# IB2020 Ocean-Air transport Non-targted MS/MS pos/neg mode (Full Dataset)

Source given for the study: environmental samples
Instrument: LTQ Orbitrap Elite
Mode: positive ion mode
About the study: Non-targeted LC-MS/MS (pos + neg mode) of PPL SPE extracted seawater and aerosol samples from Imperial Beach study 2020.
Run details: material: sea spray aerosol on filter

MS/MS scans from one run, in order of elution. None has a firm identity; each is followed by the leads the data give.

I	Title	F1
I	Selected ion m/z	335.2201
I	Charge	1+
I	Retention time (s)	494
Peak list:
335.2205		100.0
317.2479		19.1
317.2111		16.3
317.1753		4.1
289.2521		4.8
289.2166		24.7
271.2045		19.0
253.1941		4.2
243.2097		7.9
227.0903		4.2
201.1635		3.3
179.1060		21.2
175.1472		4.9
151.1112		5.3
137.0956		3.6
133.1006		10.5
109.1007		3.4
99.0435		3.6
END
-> Ion formula C20H31O4+; adduct and structure open. (p = 1.00).
Peak formulas, by exact mass: 99.0435 C5H7O2+; 109.1007 C8H13+; 133.1006 C10H13+; 137.0956 C9H13O+; 151.1112 C10H15O+; 175.1472 C13H19+; 179.1060 C11H15O2+; 201.1635 C15H21+; 243.2097 C18H27+ (loss of C2H4O4); 253.1941 C19H25+ (loss of CH6O4); 271.2045 C19H27O+ (loss of CH2O2 + H2O); 335.2205 precursor

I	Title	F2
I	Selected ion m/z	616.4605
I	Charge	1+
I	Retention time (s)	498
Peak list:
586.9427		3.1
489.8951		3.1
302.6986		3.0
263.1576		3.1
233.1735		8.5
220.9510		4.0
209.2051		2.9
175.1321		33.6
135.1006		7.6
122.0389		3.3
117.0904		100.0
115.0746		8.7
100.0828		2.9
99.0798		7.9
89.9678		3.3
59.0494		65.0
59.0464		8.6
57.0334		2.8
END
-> [M+NH4]+ of C30H62O11; best candidate, uncertain: PPG (10), CC(O)COC(C)COC(C)COC(C)COC(C)COC(C)COC(C)COC(C)COC(C)COC(C)CO. Class: Organooxygen compounds. (p = 0.65).
Peak formulas, by exact mass: 59.0494 C3H7O+; 99.0798 C6H11O+; 115.0746 C6H11O2+; 117.0904 C6H13O2+; 135.1006 C6H15O3+; 175.1321 C9H19O3+; 233.1735 C12H25O4+
Chance of each structure for C30H62O11 [M+NH4]+: PPG (10), CC(O)COC(C)COC(C)COC(C)COC(C)COC(C)COC(C)COC(C)COC(C)COC(C)CO (65%); CC(O)COC(C)COC(C)COC(C)COC(C)COCC(C)OCC(C)OCC(C)OCC(C)OCC(C)O (7%); not listed (28%)

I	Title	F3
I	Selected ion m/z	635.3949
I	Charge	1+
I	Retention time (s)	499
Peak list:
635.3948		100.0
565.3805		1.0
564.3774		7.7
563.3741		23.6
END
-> C30H60NaO12+; most likely C30H60O12 as [M+Na]+. No structure assigned. Another ion of the same compound would help confirm this. (p = 0.78).
Peak formulas, by exact mass: 563.3741 C27H56NaO10+ (loss of C3H4O2); 635.3948 precursor

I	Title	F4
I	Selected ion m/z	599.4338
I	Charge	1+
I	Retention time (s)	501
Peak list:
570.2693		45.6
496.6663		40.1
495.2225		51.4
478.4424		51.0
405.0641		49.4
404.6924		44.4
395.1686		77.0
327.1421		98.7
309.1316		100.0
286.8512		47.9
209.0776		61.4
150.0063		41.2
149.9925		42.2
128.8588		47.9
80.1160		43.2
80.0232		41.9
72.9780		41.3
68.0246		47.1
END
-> Tentative composition C30H63O11+. A better scan would help confirm this.

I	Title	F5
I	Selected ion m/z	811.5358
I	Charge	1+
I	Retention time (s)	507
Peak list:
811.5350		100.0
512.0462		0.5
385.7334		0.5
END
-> Tentative composition C39H80NaO15+. Another ion of the same compound would help confirm this.

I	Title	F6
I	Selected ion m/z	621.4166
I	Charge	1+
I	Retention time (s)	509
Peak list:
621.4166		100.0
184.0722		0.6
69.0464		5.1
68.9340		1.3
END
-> Ion formula C30H62NaO11+; adduct and structure open. Another ion of the same compound would help confirm this.

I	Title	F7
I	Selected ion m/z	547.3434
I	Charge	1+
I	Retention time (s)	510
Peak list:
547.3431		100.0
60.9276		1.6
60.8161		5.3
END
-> Tentative composition C26H52NaO10+. Another ion of the same compound would help confirm this.

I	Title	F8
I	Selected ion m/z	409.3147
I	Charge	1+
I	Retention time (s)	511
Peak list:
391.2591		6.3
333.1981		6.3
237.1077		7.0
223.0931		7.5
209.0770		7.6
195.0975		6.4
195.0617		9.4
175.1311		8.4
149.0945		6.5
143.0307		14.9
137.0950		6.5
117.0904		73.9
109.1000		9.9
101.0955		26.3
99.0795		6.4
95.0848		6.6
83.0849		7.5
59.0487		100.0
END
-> Tentative composition C21H45O7+. (p = 0.63).
Peak formulas, by exact mass: 59.0487 C3H7O+; 83.0849 C6H11+; 95.0848 C7H11+; 99.0795 C6H11O+; 101.0955 C6H13O+; 109.1000 C8H13+; 117.0904 C6H13O2+; 137.0950 C9H13O+; 149.0945 C10H13O+; 175.1311 C9H19O3+
Chance of each structure for C21H44O7 [M+H]+: CC(O)COC(C)COC(C)COC(C)COC(C)COC(C)COC(C)C (in silico) (7%); CC(C)OC(C)COC(C)COC(C)COC(C)COC(C)COC(C)CO (6%); not listed (87%)
